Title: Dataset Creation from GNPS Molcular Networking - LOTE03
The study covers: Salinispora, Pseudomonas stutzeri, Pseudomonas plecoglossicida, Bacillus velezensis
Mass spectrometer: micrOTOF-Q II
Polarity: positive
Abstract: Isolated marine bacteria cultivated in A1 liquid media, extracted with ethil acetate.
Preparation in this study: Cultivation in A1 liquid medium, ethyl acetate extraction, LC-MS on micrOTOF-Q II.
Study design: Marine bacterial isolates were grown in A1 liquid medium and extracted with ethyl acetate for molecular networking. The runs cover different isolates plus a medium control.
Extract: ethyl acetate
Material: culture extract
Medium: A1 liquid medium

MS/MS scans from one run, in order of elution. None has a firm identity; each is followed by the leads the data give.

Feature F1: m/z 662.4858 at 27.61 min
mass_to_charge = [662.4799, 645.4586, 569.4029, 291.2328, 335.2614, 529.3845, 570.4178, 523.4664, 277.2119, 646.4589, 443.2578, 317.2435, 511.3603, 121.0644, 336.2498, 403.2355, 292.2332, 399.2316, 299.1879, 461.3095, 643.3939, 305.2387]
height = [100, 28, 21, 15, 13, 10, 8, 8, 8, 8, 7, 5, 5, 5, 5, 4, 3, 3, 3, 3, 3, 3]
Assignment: Ion formula probably C35H68NO10+. Estimated probability 0.82.
Fragment ions: 662.4799: C35H68NO10+ (precursor); 645.4586: C35H65O10+ (NH3 lost); 570.4178: C28H60NO10+ (C7H8 lost); 569.4029: C32H57O8+ (C3H11NO2 lost); 529.3845: C33H53O5+ (C2H15NO5 lost); 461.3095: C24H45O8+; 403.2355: C20H35O8+; 291.2328: C19H31O2+; 121.0644: C8H9O+

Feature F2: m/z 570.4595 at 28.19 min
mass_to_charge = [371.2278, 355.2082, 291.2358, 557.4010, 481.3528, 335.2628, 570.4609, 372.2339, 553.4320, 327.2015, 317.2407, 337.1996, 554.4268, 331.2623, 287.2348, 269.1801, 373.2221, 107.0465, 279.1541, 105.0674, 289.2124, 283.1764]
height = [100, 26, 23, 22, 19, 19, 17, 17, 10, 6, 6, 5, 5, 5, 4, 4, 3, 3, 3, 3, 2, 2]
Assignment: Ion formula probably C29H64NO9+. This scan alone may not settle the call.

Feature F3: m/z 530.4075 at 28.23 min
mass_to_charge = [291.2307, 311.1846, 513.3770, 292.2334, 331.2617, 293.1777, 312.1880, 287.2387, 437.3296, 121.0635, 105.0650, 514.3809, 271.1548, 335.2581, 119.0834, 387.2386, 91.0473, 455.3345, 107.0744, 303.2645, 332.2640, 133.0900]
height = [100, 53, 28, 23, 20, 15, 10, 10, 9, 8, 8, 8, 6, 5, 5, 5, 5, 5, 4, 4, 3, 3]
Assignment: Ion formula probably C29H56NO7+. Estimated probability 0.78.
Fragment ions: 513.3770: C29H53O7+ (NH3 lost); 455.3345: C26H47O6+ (C3H9NO lost); 437.3296: C26H45O5+ (C3H11NO2 lost); 387.2386: C20H35O7+ (C9H21N lost); 291.2307: C19H31O2+; 287.2387: C20H31O+; 271.1548: C14H23O5+; 121.0635: C8H9O+

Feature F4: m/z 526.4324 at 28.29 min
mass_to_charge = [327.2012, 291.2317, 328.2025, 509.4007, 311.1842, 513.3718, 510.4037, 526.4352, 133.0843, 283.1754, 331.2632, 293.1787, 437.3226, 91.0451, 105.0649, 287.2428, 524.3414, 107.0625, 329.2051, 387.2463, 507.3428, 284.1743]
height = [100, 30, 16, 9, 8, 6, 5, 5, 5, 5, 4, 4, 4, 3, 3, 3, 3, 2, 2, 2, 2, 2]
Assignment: Likely formula C27H56O8 ([M+NH4]+, ion C27H60NO8+). This scan alone may not settle the call. Estimated probability 0.72.
Fragment ions: 526.4352: C27H60NO8+ (precursor); 510.4037: C26H56NO8+ (CH4 lost); 509.4007: C27H57O8+ (NH3 lost); 327.2012: C14H31O8+ (C13H29N lost); 283.1754: C12H27O7+

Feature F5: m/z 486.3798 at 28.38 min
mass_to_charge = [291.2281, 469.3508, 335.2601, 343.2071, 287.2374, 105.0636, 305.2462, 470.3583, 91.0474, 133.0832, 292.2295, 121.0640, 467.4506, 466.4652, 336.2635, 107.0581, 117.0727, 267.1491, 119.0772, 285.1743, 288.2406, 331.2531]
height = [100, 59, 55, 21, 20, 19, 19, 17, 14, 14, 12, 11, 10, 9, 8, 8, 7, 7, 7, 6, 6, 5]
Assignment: Ion formula probably C27H52NO6+. Much of the strong signal is not assigned to this ion.

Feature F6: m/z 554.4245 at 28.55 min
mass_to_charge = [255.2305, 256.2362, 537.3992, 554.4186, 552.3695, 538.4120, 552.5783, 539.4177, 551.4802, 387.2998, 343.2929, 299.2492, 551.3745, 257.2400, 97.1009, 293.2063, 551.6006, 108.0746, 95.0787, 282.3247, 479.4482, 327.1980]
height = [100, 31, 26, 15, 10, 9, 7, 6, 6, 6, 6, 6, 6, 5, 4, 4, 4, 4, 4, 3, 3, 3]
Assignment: Likely formula C28H56O9 ([M+NH4]+, ion C28H60NO9+). Class: Fatty Acyls. This scan alone may not settle the call. Estimated probability 0.89.
Chance of each structure for C28H56O9 [M+NH4]+: CCCCCCCCCCCCCC(=O)OCCOCCOCCOCCOCCOCCOCCO: 40%; something else: 60%
Fragment ions: 537.3992: C28H57O9+ (NH3 lost); 255.2305: C16H31O2+; 97.1009: C7H13+

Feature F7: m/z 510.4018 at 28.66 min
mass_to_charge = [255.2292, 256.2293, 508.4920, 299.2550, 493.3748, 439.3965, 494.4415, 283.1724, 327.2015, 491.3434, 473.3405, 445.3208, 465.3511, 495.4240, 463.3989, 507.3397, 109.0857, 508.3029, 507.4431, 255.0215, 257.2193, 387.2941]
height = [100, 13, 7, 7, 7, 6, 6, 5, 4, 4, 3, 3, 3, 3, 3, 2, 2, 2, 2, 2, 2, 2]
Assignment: The ion is C26H56NO8+. This scan alone may not settle the call. Much of the strong signal is not assigned to this ion.

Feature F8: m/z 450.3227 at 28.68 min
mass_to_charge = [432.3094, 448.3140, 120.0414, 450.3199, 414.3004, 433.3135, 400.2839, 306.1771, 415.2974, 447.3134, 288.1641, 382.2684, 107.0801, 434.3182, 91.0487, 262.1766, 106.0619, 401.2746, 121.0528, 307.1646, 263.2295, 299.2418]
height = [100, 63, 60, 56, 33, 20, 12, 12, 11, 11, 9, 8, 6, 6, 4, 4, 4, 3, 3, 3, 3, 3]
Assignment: Likely formula C26H43NO5 ([M+H]+, ion C26H44NO5+). Estimated probability 0.85.
Chance of each structure for C26H43NO5 [M+H]+: glycodeoxycholic acid, CC(CCC(=O)NCC(=O)O)C1CCC2C3CCC4CC(O)CCC4(C)C3CC(O)C12C: 26%; something else: 74%
Fragment ions: 432.3094: C26H42NO4+ (H2O lost); 414.3004: C26H40NO3+ (2 H2O lost); 400.2839: C25H38NO3+ (CH6O2 lost)

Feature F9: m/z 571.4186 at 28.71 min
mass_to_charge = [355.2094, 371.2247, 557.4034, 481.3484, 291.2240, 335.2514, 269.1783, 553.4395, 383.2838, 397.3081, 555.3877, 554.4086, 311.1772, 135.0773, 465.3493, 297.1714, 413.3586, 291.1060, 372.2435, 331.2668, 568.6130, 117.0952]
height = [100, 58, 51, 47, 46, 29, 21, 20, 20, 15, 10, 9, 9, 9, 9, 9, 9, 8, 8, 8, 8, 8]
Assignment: Ion formula probably C32H59O8+. This ion alone may not settle the call.

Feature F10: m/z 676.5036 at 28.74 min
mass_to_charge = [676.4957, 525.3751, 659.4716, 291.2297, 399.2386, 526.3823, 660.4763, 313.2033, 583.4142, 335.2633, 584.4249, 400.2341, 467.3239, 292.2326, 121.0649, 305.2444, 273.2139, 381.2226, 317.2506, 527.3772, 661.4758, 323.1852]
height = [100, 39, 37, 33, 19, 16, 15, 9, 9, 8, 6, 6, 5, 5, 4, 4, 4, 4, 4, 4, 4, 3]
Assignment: Ion formula probably C36H70NO10+. Estimated probability 0.73.
Fragment ions: 676.4957: C36H70NO10+ (precursor); 659.4716: C36H67O10+ (NH3 lost); 467.3239: C23H47O9+; 323.1852: C18H27O5+; 317.2506: C21H33O2+; 313.2033: C17H29O5+; 291.2297: C19H31O2+; 121.0649: C8H9O+

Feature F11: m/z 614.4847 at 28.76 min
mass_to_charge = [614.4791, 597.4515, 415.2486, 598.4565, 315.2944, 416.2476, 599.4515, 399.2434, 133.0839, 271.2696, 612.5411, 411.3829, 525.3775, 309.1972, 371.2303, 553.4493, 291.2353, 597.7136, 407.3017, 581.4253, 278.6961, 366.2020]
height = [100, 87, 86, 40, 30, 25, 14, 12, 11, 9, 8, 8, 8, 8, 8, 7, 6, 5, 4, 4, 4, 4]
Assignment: The ion is C31H68NO10+. This scan alone may not settle the call.

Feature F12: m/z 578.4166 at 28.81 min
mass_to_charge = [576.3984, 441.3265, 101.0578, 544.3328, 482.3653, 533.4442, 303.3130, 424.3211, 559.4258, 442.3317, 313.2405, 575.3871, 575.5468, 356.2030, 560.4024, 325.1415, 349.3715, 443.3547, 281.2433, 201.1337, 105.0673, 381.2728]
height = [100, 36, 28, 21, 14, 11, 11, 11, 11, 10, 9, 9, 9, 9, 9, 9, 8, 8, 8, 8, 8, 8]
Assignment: Formula: undetermined. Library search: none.

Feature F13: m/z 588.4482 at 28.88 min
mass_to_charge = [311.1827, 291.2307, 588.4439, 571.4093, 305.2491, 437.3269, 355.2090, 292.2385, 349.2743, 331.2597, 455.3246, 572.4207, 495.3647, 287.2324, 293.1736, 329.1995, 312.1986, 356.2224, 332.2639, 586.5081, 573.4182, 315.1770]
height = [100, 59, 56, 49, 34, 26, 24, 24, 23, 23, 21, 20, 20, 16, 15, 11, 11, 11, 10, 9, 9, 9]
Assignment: Ion formula probably C32H62NO8+. This scan alone may not settle the call.

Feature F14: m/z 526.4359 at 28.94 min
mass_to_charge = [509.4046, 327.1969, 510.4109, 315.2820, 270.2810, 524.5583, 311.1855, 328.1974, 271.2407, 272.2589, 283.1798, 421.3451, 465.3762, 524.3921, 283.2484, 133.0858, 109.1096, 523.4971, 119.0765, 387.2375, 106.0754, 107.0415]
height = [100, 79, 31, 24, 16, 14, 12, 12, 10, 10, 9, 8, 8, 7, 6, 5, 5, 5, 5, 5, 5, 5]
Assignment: Likely formula C27H56O8 ([M+NH4]+, ion C27H60NO8+).

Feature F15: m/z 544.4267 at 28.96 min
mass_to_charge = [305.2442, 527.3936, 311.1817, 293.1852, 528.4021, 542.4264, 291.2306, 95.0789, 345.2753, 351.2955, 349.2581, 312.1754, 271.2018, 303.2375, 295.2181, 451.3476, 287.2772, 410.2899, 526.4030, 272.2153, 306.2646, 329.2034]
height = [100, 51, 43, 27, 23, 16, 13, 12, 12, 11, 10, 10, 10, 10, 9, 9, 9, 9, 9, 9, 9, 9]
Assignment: Ion formula probably C30H58NO7+. This scan alone may not settle the call.
